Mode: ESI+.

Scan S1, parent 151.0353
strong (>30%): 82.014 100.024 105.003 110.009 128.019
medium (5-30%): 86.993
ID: Probably not a sample metabolite as such: magnesium adduct ion, MgC5H7N2O2+. Retention 32 s.

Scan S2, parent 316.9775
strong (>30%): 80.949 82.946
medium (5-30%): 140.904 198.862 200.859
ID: Likely inorganic or metal-containing ion. Retention 35 s.

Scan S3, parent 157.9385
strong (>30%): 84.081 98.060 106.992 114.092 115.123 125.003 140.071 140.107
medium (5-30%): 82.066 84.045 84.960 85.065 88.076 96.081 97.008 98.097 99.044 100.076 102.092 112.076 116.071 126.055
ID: No formula scored well. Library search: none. Retention 37 s.

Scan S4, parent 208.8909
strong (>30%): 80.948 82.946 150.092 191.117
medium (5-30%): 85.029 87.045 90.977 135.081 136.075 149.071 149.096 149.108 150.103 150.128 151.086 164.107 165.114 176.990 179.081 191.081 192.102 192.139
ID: No formula scored well. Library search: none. Retention 37 s.

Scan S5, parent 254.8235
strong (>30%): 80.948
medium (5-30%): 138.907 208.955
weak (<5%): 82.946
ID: Likely inorganic or metal-containing ion. Retention 38 s.

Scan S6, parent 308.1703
strong (>30%): 258.134 276.144 [C12H22NO6+] 290.142 290.176
medium (5-30%): 80.949 82.066 124.076 126.055 138.091 148.076 164.143 [C11H18N+] 166.086 [C9H12NO2+] 208.097 [C11H14NO3+] 226.107 234.112 244.115 248.128 248.164 262.179 264.197 290.105 291.135
ID: Ion formula probably C13H26NO7+. The call may need more than this one scan. Retention 39 s.

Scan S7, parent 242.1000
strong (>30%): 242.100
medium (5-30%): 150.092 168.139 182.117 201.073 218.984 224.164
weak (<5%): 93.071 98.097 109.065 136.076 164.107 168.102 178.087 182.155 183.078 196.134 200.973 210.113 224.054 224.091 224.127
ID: Precursor loses H2O to 224.091. Small ions: 98.097 C6H12N+. No formula scored well. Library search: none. Retention 40 s.

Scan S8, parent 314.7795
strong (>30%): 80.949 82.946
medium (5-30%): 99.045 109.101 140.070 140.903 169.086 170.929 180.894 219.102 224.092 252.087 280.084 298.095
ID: Small ions: 109.101 C8H13+, 99.045 C5H7O2+. No formula scored well. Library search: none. Retention 44 s.

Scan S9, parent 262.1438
strong (>30%): 262.145 [precursor]
weak (<5%): 110.061 [C6H8NO+] 111.044 [C6H7O2+] 124.076 [C7H10NO+] 125.060 [C7H9O2+] 126.055 [C6H8NO2+] 128.071 [C6H10NO2+] 138.055 [C7H8NO2+] 141.055 [C7H9O3+] 142.051 [C6H8NO3+] 152.071 [C8H10NO2+] 153.055 [C8H9O3+] 167.070 169.086 [C9H13O3+] 188.093 212.092 216.103 [C13H14NO2+] 218.118 [C13H16NO2+] 230.102 244.061 244.097 244.135
ID: Composition C15H20NO3+; not identified further. Retention 88 s.

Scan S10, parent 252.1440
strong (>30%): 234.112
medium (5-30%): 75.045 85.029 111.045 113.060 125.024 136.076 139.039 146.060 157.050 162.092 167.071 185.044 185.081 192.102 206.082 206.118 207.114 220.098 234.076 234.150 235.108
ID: Ion formula probably C10H22NO6+. Another ion of the same compound would help confirm this. Retention 99 s.

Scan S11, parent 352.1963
strong (>30%): 88.076 [C4H10NO+] 112.076 [C6H10NO+] 118.087 [C5H12NO2+] 132.102 [C6H14NO2+] 144.102 [C7H14NO2+] 174.113 [C8H16NO3+] 320.170 334.130 335.123
medium (5-30%): 98.060 [C5H8NO+] 111.045 [C6H7O2+] 114.092 [C6H12NO+] 130.087 [C6H12NO2+] 142.086 [C7H12NO2+] 156.102 [C8H14NO2+] 160.097 [C7H14NO3+] 218.139 [C10H20NO4+] 302.123 307.128 316.121 317.111 334.094
ID: Likely formula C15H29NO8 ([M+H]+, ion C15H30NO8+). Likely class: Organooxygen compounds. Retention 121 s.

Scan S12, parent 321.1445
strong (>30%): 321.146 [precursor]
medium (5-30%): 176.107 [C11H14NO+] 303.097 303.135 [C16H19N2O4+]
weak (<5%): 109.065 [C7H9O+] 110.061 [C6H8NO+] 122.060 [C7H8NO+] 124.076 [C7H10NO+] 159.081 [C11H11O+] 173.096 [C12H13O+] 177.115 [C11H15NO+•] 232.098 [C13H14NO3+] 259.109 [C14H15N2O3+] 259.145 [C15H19N2O2+] 261.124 [C14H17N2O3+] 275.103 275.139 277.120 [C14H17N2O4+] 277.157 [C15H21N2O3+] 285.123 289.118 304.122
ID: Composition C16H21N2O5+; not identified further. This scan alone may not settle the call. Retention 133 s.

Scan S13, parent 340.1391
strong (>30%): 305.108 322.093 322.131 [C16H20NO6+] 323.122 340.143 [precursor]
medium (5-30%): 124.076 [C7H10NO+] 127.039 [C6H7O3+] 232.097 [C13H14NO3+] 234.111 262.106 263.103 266.139 [C14H20NO4+] 276.088 [C14H14NO5+] 276.125 [C15H18NO4+] 277.119 280.120 [C14H18NO5+] 294.098 [C14H16NO6+] 294.136 295.129 304.120 [C16H18NO5+] 322.202 323.157
ID: Ion formula probably C16H22NO7+. Retention 161 s.

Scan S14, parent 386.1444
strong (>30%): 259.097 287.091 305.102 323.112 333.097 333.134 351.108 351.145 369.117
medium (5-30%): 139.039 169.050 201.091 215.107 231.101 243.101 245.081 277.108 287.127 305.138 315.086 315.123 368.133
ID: Likely formula C17H20O9 ([M+NH4]+, ion C17H24NO9+). Retention 176 s.

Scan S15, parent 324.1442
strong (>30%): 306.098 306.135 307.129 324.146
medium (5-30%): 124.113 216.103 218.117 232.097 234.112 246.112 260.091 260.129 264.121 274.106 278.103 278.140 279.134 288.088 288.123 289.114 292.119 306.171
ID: Composition C16H22NO6+; not identified further. Another ion of the same compound would help confirm this. Retention 193 s.

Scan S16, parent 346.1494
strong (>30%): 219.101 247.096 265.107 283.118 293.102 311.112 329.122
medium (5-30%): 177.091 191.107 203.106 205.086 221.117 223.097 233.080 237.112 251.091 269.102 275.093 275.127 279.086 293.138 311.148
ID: Likely formula C15H20O8 ([M+NH4]+, ion C15H24NO8+). Retention 222 s.

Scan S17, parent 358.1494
strong (>30%): 231.102 [C14H15O3+] 249.112 [C14H17O4+] 263.092 [C14H15O5+] 277.107 [C15H17O5+] 277.143 295.118 [C15H19O6+] 305.102 305.138 323.113 323.149 341.123 [C16H21O8+]
medium (5-30%): 148.112 173.096 [C12H13O+] 189.091 [C12H13O2+] 217.086 [C13H13O3+] 235.097 [C13H15O4+] 245.081 [C14H13O4+] 259.097 [C15H15O4+] 259.133 281.102 309.097 [C15H17O7+] 341.159
ID: Composition C16H24NO8+; not identified further. Retention 253 s.

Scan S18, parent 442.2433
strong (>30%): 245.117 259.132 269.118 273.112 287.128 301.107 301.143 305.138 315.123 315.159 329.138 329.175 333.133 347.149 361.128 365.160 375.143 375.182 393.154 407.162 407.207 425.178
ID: Likely formula C22H32O8 ([M+NH4]+, ion C22H36NO8+). Much of the strong signal is not assigned to this ion. Retention 480 s.

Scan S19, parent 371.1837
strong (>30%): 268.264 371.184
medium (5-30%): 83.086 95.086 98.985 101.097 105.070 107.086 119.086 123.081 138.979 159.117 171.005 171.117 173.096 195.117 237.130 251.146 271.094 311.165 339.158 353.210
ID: Ion formula probably C20H28NaO5+. Another ion of the same compound would help confirm this. Much of the strong signal is not assigned to this ion. Retention 575 s.

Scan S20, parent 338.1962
strong (>30%): 229.123 [C15H17O2+] 261.149 [C16H21O3+] 275.200 289.142 303.159 [C18H23O4+] 303.196 321.170 321.207
medium (5-30%): 107.086 [C8H11+] 119.086 [C9H11+] 133.101 [C10H13+] 147.117 [C11H15+] 149.096 [C10H13O+] 157.101 [C12H13+] 159.117 [C12H15+] 187.112 [C13H15O+] 201.127 215.107 243.138 [C16H19O2+] 261.185 [C17H25O2+] 271.133 275.164
ID: Likely formula C18H24O5 ([M+NH4]+, ion C18H28NO5+). Retention 578 s.

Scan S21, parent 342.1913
strong (>30%): 149.096 [C10H13O+] 223.133 [C13H19O3+] 229.159 [C16H21O+] 247.169 [C16H23O2+] 275.165 279.196 293.175 325.202
medium (5-30%): 107.086 [C8H11+] 145.101 [C11H13+] 165.091 [C10H13O2+] 186.222 187.148 [C14H19+] 191.107 [C12H15O2+] 201.164 [C15H21+] 215.143 [C15H19O+] 219.102 233.117 247.133 257.154 275.129 [C16H19O4+] 311.185
ID: Ion formula probably C17H28NO6+. Retention 598 s.

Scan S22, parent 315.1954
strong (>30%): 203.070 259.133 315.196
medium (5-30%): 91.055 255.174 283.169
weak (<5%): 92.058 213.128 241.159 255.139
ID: Likely formula C20H26O3 ([M+H]+, ion C20H27O3+). Retention 633 s.

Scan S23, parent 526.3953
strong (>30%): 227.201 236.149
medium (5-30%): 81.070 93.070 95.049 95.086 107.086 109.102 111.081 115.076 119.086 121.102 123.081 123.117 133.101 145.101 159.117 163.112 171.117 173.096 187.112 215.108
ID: Small ions: 163.112 C11H15O+, 159.117 C12H15+, 123.117 C9H15+, 123.081 C8H11O+, 121.102 C9H13+, 119.086 C9H11+, 115.076 C6H11O2+, 111.081 C7H11O+, 109.102 C8H13+, 107.086 C8H11+, 95.086 C7H11+, 95.049 C6H7O+, 93.070 C7H9+, 81.070 C6H9+. No formula scored well. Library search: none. Retention 637 s.

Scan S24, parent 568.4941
strong (>30%): 90.056 [C3H8NO2+] 326.269
medium (5-30%): 83.086 [C6H11+] 97.102 [C7H13+] 121.101 [C9H13+] 135.117 [C10H15+] 237.222 [C16H29O+] 266.248 [C17H32NO+] 344.280 [C19H38NO4+]
weak (<5%): 95.086 [C7H11+] 219.210
ID: Likely formula C34H65NO5 ([M+H]+, ion C34H66NO5+). Likely class: Carboxylic acids and derivatives. Retention 694 s.
Ranked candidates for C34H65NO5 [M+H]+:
  COC(=O)CNC(=O)CC(CCCCCCCCCCC(C)C)OC(=O)CCCCCCCCCCCC(C)C (in silico) (0.08)
  CCCCCCCCCCCCCC(CC(=O)NCC(=O)OC)OC(=O)CCCCCCCCCCCC(C)C (in silico) (0.07)
  not listed (0.85)

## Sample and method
Source given for the study: environmental samples
Mass spectrometer: Q Exactive
Preparation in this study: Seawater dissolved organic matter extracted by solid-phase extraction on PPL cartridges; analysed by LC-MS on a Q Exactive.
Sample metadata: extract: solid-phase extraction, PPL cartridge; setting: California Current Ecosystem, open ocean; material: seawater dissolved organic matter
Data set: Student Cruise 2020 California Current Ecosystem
Tags: DOM, Ocean, CCE
